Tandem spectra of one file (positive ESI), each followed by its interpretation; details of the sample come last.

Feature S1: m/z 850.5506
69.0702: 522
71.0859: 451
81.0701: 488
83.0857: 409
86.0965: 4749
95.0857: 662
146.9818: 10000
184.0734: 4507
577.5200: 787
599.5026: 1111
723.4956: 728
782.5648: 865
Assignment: Not annotated. RT = 7.5 min

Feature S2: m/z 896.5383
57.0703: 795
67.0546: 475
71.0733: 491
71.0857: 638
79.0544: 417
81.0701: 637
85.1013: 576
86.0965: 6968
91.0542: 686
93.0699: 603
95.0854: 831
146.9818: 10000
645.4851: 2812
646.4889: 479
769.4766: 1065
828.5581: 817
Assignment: Not annotated. RT = 7.5 min

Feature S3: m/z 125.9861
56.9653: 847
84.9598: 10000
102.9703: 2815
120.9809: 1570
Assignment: Likely calcium adduct ion: CaC3H4NO2+. Estimated probability 0.65. RT = 7.3 min

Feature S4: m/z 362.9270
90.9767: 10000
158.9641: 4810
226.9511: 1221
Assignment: Likely salt cluster ion: C5H5O10Na6+. Estimated probability 0.94. RT = 7.4 min

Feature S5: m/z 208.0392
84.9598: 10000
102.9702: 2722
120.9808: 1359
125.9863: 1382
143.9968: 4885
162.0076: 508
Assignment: Likely calcium adduct ion: CaC7H10N3O2+. Estimated probability 0.80. RT = 7.2 min

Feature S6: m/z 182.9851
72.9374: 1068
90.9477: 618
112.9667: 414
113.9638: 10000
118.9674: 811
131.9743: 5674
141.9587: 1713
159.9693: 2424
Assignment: Reads as inorganic or metal-containing ion. Estimated probability 0.80. RT = 7.4 min

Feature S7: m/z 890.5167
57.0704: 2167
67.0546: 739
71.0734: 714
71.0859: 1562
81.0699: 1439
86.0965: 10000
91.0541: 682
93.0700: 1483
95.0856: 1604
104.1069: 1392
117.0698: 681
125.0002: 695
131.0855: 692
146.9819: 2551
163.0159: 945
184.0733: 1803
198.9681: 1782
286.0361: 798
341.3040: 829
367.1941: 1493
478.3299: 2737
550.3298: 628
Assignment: Not annotated. RT = 7.3 min

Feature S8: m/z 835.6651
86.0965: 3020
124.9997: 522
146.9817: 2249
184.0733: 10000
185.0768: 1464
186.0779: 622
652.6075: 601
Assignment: Ion formula probably C47H93N2NaO6P+. Estimated probability 0.60. RT = 7.5 min.
Peaks:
86.0965 C5H12N+
146.9817 C2H5NaO4P+

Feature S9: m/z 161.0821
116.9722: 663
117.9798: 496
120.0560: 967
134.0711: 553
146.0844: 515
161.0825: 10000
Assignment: Composition C8H9N4+; not identified further. RT = 7.4 min

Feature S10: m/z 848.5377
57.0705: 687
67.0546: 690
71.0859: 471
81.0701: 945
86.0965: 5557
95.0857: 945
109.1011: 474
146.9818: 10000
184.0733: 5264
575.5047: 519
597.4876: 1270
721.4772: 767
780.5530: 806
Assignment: Unassigned. RT = 7.5 min

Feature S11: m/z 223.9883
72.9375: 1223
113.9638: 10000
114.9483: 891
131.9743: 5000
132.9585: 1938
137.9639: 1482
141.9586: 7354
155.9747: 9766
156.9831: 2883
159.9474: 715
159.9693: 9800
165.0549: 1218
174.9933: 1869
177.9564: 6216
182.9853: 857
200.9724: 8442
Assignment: Reads as inorganic or metal-containing ion. Estimated probability 0.80. RT = 7.4 min

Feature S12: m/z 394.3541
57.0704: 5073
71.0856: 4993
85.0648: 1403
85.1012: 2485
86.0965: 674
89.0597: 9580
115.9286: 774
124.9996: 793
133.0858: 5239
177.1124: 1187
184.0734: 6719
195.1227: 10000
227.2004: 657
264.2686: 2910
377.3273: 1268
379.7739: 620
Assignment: Losses from the precursor: NH3 to 377.3273. RT = 7.3 min

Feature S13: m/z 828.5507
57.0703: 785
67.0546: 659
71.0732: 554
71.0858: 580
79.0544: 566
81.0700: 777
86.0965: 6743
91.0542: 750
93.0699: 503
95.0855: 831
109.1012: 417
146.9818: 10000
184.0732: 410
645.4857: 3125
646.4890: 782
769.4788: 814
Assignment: C46H80NNaO8P+; most likely C46H80NO8P as [M+Na]+. No structure assigned. Likely class: Glycerophospholipids. Estimated probability 0.83. RT = 7.5 min.
Peaks:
57.0703 C4H9+
67.0546 C5H7+
71.0858 C5H11+
79.0544 C6H7+
81.0700 C6H9+
86.0965 C5H12N+
91.0542 C7H7+
93.0699 C7H9+
95.0855 C7H11+
109.1012 C8H13+
146.9818 C2H5NaO4P+
769.4788 C43H71NaO8P+ (loss of C3H9N)

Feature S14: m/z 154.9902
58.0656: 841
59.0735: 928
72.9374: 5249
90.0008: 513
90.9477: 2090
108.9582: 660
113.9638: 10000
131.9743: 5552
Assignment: Reads as inorganic or metal-containing ion. Estimated probability 0.80. RT = 7.4 min

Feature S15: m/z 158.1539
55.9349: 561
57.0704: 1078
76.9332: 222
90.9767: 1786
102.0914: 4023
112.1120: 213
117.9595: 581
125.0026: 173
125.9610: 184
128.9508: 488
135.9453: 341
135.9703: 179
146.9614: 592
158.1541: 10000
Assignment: C9H20NO+; most likely C9H19NO as [M+H]+. No structure assigned. Estimated probability 0.87. RT = 7.5 min.
Ranked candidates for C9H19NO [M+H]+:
3-methyl-N-(2-methylpropyl)butanamide, CC(C)CNC(=O)CC(C)C: 0.06
N-(2-methylpropyl)pentanamide, CCCCC(=O)NCC(C)C: 0.06
N,N-dibutylformamide, CCCCN(C=O)CCCC: 0.05
none of these: 0.83
Peaks:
57.0704 C4H9+ (loss of C5H11NO)
102.0914 C5H12NO+ (loss of C4H8)
112.1120 C7H14N+ (loss of C2H6O)
158.1541 C9H20NO+ (precursor)

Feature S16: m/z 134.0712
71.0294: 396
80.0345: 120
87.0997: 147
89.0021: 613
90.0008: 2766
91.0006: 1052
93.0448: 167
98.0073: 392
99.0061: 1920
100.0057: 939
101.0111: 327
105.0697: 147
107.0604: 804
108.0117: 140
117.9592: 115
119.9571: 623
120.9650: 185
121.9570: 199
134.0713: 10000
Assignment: Composition C7H8N3+; not identified further. This scan alone may not settle the call. RT = 7.3 min

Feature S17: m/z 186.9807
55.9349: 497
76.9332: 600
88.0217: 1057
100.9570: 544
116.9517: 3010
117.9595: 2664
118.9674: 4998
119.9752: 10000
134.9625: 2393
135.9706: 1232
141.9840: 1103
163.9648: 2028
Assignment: Reads as inorganic or metal-containing ion. Estimated probability 0.80. RT = 7.5 min

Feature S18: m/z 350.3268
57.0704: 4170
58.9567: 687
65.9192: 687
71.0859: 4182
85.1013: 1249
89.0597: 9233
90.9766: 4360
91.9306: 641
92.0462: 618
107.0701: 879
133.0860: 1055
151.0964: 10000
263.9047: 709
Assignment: [M+NH4]+ of C19H40O4; a weak lead is 2-[2-(2-tridecoxyethoxy)ethoxy]ethanol, CCCCCCCCCCCCCOCCOCCOCCO or something close to it. Likely class: Organooxygen compounds. Estimated probability 0.52. RT = 7.3 min.
Ranked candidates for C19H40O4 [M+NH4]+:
2-[2-(2-tridecoxyethoxy)ethoxy]ethanol, CCCCCCCCCCCCCOCCOCCOCCO: 0.38
2-[2-[2-(11-methyldodecoxy)ethoxy]ethoxy]ethanol, CC(C)CCCCCCCCCCOCCOCCOCCO: 0.07
none of these: 0.55
Peaks:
57.0704 C4H9+
71.0859 C5H11+
85.1013 C6H13+
107.0701 C4H11O3+
151.0964 C6H15O4+ (loss of C13H29N)

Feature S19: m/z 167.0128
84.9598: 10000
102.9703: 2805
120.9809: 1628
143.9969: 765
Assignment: Reads as inorganic or metal-containing ion. Estimated probability 0.80. RT = 7.4 min

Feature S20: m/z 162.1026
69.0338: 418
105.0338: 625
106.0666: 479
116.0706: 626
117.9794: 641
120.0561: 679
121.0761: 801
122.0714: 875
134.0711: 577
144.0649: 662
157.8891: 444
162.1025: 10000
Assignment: Ion formula probably C9H12N3+. RT = 7.4 min

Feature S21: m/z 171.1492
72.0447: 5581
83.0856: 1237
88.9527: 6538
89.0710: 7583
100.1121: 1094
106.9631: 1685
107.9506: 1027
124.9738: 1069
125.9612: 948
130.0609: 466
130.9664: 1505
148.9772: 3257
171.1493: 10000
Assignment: C9H19N2O+; most likely C9H18N2O as [M+H]+. No structure assigned. RT = 7.4 min

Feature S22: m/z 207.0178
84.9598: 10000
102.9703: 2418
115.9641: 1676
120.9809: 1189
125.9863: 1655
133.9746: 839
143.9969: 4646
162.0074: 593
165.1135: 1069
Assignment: Reads as inorganic or metal-containing ion. Estimated probability 0.80. RT = 7.3 min

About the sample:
Run details: a blank or control run
